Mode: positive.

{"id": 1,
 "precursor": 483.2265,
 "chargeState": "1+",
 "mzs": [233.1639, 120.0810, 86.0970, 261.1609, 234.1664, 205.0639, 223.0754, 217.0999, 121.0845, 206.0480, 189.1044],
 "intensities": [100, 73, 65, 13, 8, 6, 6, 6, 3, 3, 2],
 "assignment": ["", "C8H10N+", "C5H12N+", "C15H21N2O2+", "", "", "", "", "", "", ""]}
Interpretation: The ion is C22H35N4O6S+. Estimated probability 0.99. Retention time: 7.7 min. Energy setting: 30.

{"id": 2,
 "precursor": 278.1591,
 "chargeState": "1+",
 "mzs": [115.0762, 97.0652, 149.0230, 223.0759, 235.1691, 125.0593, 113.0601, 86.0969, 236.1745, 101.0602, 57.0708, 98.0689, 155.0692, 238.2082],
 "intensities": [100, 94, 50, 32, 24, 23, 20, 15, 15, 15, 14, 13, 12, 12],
 "assignment": ["C6H11O2+", "C6H9O+", "C8H5O3+", "", "", "C7H9O2+", "C6H9O2+", "", "", "C5H9O2+", "C4H9+", "", "", ""]}
Interpretation: Tentative composition C12H24NO6+. Estimated probability 0.80. Retention time: 7.7 min. Energy setting: 30.

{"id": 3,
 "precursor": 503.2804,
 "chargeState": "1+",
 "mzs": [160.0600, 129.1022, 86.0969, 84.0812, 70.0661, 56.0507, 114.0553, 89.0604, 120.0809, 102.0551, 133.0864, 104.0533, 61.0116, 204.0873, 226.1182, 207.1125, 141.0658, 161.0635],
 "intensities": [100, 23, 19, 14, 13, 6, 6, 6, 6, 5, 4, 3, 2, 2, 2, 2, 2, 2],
 "assignment": ["C6H10NO4+", "C6H13N2O+", "C5H12N+", "C5H10N+", "C4H8N+", "", "C5H8NO2+", "C4H9O2+", "C8H10N+", "C4H8NO2+", "", "", "", "", "", "", "", ""]}
Interpretation: [M+NH4]+ of C20H39NO12; best candidate, uncertain: O=C(O)COCC(=O)NCCOCCOCCOCCOCCOCCOCCOCCO. A better scan would help confirm this. Estimated probability 0.62. Retention time: 7.7 min. Energy setting: 30.
Chance of each structure for C20H39NO12 [M+NH4]+: O=C(O)COCC(=O)NCCOCCOCCOCCOCCOCCOCCOCCO (0.62) | none of these (0.38)

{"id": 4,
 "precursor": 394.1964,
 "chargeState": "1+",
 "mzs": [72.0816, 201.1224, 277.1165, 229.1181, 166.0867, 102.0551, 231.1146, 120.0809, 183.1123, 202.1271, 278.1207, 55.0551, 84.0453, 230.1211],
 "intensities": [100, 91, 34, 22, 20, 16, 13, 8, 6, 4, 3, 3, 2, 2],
 "assignment": ["C4H10N+", "", "", "C10H17N2O4+", "C9H12NO2+", "C4H8NO2+", "", "C8H10N+", "", "", "", "", "", ""]}
Interpretation: [M+H]+ of C19H27N3O6; a weak lead is Val-Glu-Phe, CC(C)C(N)C(=O)NC(CCC(=O)O)C(=O)NC(Cc1ccccc1)C(=O)O or something close to it. Class: Carboxylic acids and derivatives. Estimated probability 0.69. Retention time: 7.7 min. Energy setting: 30.
Chance of each structure for C19H27N3O6 [M+H]+: Val-Glu-Phe, CC(C)C(N)C(=O)NC(CCC(=O)O)C(=O)NC(Cc1ccccc1)C(=O)O (0.69) | none of these (0.31)

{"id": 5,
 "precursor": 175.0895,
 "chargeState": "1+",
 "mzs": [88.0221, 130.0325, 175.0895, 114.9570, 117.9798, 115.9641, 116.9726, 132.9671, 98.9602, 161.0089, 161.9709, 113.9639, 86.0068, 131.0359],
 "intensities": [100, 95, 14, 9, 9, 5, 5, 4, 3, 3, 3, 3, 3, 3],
 "assignment": ["C3H6NS+ (C4H9NO lost)", "C5H8NOS+ (C2H7N lost)", "C7H15N2OS+ precursor", "", "", "", "", "", "", "", "", "", "", ""]}
Interpretation: C7H15N2OS+; most likely C7H14N2OS as [M+H]+. No structure assigned. Estimated probability 0.89. Retention time: 7.7 min. Energy setting: 30.
Chance of each structure for C7H14N2OS [M+H]+: N,N-dimethylmorpholine-4-carbothioamide, CN(C)C(=S)N1CCOCC1 (0.37) | none of these (0.63)

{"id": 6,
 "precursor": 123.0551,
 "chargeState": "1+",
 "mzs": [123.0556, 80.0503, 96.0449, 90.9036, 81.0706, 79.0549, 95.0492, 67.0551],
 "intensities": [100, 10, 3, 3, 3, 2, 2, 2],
 "assignment": ["C6H7N2O+ precursor", "C5H6N+ (HNCO lost)", "C5H6NO+ (HCN lost)", "", "", "", "", "C5H7+ (CN2O lost)"]}
Interpretation: [M+H]+ of C6H6N2O; probably Nicotinamide, NC(=O)c1cccnc1 or a near isomer. Class: Pyridines and derivatives. Estimated probability 0.72. Retention time: 7.7 min. Energy setting: 30.
Chance of each structure for C6H6N2O [M+H]+: Nicotinamide, NC(=O)c1cccnc1 (0.44) | Isonicotinamide, NC(=O)c1ccncc1 (0.05) | none of these (0.51)

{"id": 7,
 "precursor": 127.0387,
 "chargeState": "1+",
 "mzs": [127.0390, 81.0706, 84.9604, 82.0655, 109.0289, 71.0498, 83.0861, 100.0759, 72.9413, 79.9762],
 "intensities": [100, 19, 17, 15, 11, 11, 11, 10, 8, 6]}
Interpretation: Tentative composition C6H7O3+. Retention time: 7.7 min. Energy setting: 30.

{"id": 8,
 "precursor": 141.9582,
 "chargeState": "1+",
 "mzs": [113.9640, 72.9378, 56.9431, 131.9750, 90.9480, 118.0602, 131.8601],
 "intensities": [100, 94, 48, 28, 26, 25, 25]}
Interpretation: Reads as inorganic or metal-containing ion. Estimated probability 0.80. Retention time: 7.8 min. Energy setting: 30.

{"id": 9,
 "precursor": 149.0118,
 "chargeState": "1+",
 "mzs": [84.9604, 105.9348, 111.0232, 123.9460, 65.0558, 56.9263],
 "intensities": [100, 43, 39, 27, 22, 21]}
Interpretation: Reads as inorganic or metal-containing ion. Estimated probability 0.80. Retention time: 7.8 min. Energy setting: 30.

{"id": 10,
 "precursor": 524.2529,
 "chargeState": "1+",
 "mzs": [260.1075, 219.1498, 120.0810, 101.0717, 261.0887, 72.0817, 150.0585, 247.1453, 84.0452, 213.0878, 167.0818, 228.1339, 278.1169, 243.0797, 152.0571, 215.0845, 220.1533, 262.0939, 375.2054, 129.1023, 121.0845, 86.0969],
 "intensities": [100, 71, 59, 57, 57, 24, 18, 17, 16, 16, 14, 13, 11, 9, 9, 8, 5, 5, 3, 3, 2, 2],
 "assignment": ["", "C13H19N2O+", "C8H10N+", "C4H9N2O+", "C13H13N2O4+", "C4H10N+", "C5H12NO2S+", "C14H19N2O2+", "C4H6NO+", "C9H13N2O4+", "C8H11N2O2+", "", "", "", "C5H6N5O+", "", "", "", "", "", "", ""]}
Interpretation: C24H38N5O6S+; most likely C24H37N5O6S as [M+H]+. No structure assigned. Estimated probability 0.89. Retention time: 7.8 min. Energy setting: 30.
Chance of each structure for C24H37N5O6S [M+H]+: CSCCC(NC(=O)C(CCC(N)=O)NC(=O)C(NC(=O)C(N)Cc1ccccc1)C(C)C)C(=O)O (in silico) (0.22) | none of these (0.78)

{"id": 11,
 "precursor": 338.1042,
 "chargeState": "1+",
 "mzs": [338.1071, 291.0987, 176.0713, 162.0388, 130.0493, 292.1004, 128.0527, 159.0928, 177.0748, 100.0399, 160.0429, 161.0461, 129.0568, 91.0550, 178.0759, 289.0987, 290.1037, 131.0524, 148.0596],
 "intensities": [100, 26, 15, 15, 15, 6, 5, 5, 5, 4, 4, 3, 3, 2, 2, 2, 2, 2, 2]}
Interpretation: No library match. No formula scored well. Small ions: 100.0399 C4H6NO2+, 91.0550 C7H7+. Retention time: 7.8 min. Energy setting: 30.

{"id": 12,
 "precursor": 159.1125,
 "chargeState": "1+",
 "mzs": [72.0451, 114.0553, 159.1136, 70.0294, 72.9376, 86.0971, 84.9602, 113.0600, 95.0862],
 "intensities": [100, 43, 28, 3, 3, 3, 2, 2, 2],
 "assignment": ["C3H6NO+ (C4H9NO lost)", "C5H8NO2+ (C2H7N lost)", "C7H15N2O2+ precursor", "", "", "", "", "", ""]}
Interpretation: [M+H]+ of C7H14N2O2; a weak lead is N,N-dimethylmorpholine-4-carboxamide, CN(C)C(=O)N1CCOCC1 or something close to it. Estimated probability 0.51. Retention time: 7.8 min. Energy setting: 30.
Chance of each structure for C7H14N2O2 [M+H]+: N,N-dimethylmorpholine-4-carboxamide, CN(C)C(=O)N1CCOCC1 (0.39) | none of these (0.61)

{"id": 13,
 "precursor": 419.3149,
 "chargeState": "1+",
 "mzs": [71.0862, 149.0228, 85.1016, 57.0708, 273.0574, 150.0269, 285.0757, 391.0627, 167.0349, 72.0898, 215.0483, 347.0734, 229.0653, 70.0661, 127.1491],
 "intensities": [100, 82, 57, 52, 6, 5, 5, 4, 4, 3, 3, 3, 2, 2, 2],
 "assignment": ["C5H11+", "C8H5O3+", "C6H13+", "C4H9+", "", "", "", "", "", "", "", "", "", "", ""]}
Interpretation: C26H43O4+; most likely C26H42O4 as [M+H]+. No structure assigned. This spectrum alone may not be enough to confirm it. Estimated probability 0.71. Retention time: 7.8 min. Energy setting: 30.

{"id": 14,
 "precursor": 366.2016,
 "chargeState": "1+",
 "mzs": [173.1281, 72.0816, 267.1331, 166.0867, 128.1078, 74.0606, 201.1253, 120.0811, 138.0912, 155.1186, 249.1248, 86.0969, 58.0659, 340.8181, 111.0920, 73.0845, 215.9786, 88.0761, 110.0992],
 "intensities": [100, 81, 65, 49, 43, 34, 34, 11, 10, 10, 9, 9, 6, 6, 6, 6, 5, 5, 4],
 "assignment": ["C8H17N2O2+", "C4H10N+", "", "C9H12NO2+", "C7H14NO+", "C3H8NO+", "", "C8H10N+", "C8H12NO+", "C8H15N2O+", "C13H17N2O3+", "C5H12N+", "C3H8N+", "", "C6H11N2+", "", "", "C4H10NO+", ""]}
Interpretation: [M+H]+ of C18H27N3O5; a weak lead is Val-Thr-Phe, CC(C)C(N)C(=O)NC(C(=O)NC(Cc1ccccc1)C(=O)O)C(C)O or something close to it. Class: Polypeptides. Estimated probability 0.57. Retention time: 7.8 min. Energy setting: 30.
Chance of each structure for C18H27N3O5 [M+H]+: Val-Thr-Phe, CC(C)C(N)C(=O)NC(C(=O)NC(Cc1ccccc1)C(=O)O)C(C)O (0.57) | Thr-Val-Phe, CC(C)C(NC(=O)C(N)C(C)O)C(=O)NC(Cc1ccccc1)C(=O)O (0.07) | none of these (0.36)

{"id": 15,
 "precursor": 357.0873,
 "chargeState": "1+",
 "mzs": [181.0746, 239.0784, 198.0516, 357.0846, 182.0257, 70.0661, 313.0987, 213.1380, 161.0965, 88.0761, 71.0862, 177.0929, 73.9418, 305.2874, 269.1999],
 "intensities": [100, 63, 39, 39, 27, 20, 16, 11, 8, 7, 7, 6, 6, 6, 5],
 "assignment": ["C10H10N2Na+", "", "", "", "C6H9NNaO2S+", "C4H8N+", "C15H18N2NaO2S+ (CO2 lost)", "", "C11H13O+", "C4H10NO+", "C5H11+", "", "", "", ""]}
Interpretation: [M+Na]+ of C16H18N2O4S; probably Penicillin G, CC1(C)SC2C(NC(=O)Cc3ccccc3)C(=O)N2C1C(=O)O or a near isomer. This ion alone may not settle the call. Estimated probability 0.80. Retention time: 7.8 min. Energy setting: 30.

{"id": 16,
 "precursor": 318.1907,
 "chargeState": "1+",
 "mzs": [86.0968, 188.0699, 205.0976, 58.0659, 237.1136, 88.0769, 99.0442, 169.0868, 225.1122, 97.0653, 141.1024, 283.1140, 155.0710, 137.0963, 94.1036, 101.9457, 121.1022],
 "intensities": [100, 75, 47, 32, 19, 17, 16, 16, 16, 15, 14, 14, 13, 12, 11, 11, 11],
 "assignment": ["", "", "", "", "C13H17O4+ (C2H11NO2 lost)", "", "C5H7O2+", "C9H13O3+", "C12H17O4+ (C3H11NO2 lost)", "C6H9O+", "", "", "C8H11O3+", "C9H13O+", "", "", "C9H13+"]}
Interpretation: Tentative composition C15H28NO6+. A better scan would help confirm this. Estimated probability 0.83. Retention time: 7.8 min. Energy setting: 30.

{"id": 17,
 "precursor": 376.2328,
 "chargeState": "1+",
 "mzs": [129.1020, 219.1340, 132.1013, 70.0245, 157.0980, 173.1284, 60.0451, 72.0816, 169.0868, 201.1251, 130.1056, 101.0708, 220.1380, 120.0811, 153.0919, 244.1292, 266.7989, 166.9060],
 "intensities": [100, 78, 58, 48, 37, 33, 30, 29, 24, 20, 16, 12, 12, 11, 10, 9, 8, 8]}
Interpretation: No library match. No formula scored well. Small ions: 169.0868 C9H13O3+, 157.0980 C7H13N2O2+, 153.0919 C9H13O2+, 120.0811 C8H10N+, 101.0708 C4H9N2O+, 60.0451 C2H6NO+. Retention time: 7.8 min. Energy setting: 30.

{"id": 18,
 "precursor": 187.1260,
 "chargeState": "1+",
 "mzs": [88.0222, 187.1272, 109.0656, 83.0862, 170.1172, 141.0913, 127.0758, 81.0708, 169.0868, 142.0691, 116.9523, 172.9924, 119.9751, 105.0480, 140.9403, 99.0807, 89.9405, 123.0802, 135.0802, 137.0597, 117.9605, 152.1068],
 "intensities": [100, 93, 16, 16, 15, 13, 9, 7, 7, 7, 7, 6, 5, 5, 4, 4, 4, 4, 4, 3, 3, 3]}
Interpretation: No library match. No formula scored well. Small ions: 83.0862 C6H11+. Retention time: 7.8 min. Energy setting: 30.

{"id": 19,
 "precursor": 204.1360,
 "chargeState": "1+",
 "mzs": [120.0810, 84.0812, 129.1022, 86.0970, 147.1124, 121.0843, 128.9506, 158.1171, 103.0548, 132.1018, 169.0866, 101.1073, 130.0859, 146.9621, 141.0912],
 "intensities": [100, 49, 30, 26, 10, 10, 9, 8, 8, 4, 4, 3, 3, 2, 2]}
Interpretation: Reads as multiply charged ion. This ion alone may not settle the call. Estimated probability 0.90. Retention time: 7.8 min. Energy setting: 30.

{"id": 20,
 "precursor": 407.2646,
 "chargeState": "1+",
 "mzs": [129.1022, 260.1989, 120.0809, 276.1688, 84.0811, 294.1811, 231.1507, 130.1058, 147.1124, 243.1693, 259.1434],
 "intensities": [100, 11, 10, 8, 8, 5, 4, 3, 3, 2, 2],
 "assignment": ["C6H13N2O+", "", "C8H10N+", "", "C5H10N+", "", "", "", "", "", ""]}
Interpretation: [M+H]+ of C21H34N4O4; a weak lead is Lys-Phe-Leu, CC(C)CC(NC(=O)C(Cc1ccccc1)NC(=O)C(N)CCCCN)C(=O)O or something close to it. Class: Polypeptides. Estimated probability 0.52. Retention time: 7.8 min. Energy setting: 30.
Chance of each structure for C21H34N4O4 [M+H]+: Lys-Phe-Leu, CC(C)CC(NC(=O)C(Cc1ccccc1)NC(=O)C(N)CCCCN)C(=O)O (0.08) | Lys-Phe-Ile, CCC(C)C(NC(=O)C(Cc1ccccc1)NC(=O)C(N)CCCCN)C(=O)O (0.05) | none of these (0.87)

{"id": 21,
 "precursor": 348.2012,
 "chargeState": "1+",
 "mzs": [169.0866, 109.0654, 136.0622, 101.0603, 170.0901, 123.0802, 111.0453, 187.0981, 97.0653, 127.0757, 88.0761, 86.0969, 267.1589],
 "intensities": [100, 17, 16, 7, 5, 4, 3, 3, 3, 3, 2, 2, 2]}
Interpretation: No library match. Candidate ion formulas, none certain: C16H30NO7+ (score 0.62, explains 59%). The first would be C16H26O7 as [M+NH4]+. If C16H30NO7+: peaks explained: 169.0866 C9H13O3+, 123.0802 C8H11O+, 109.0654 C7H9O+, 101.0603 C5H9O2+. Retention time: 7.8 min. Energy setting: 30.

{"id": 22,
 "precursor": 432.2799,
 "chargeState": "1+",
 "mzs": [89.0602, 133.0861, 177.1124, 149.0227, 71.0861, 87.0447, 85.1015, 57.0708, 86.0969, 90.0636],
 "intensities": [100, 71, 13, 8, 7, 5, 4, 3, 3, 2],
 "assignment": ["C4H9O2+", "C6H13O3+", "C8H17O4+", "", "C5H11+", "C4H7O2+", "C6H13+", "", "", ""]}
Interpretation: Likely Nonaethylene glycol, OCCOCCOCCOCCOCCOCCOCCOCCOCCO (C18H38O10, [M+NH4]+). Class: Organooxygen compounds. Estimated probability 0.86. Retention time: 7.8 min. Energy setting: 30.
Chance of each structure for C18H38O10 [M+NH4]+: Nonaethylene glycol, OCCOCCOCCOCCOCCOCCOCCOCCOCCO (0.86) | none of these (0.14)

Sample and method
Species: Homo sapiens
MS platform: Agilent 6545 QTOF
Sample metadata: genotype: control (empty vector); strain: MDA-MB-231; material: breast cancer cells; extract: 80% methanol; chromatography: Reversed phase; Agilent InfityLab Poroshell 120 SB-C18 (100 x 2.1mm, 2.7um)
Study: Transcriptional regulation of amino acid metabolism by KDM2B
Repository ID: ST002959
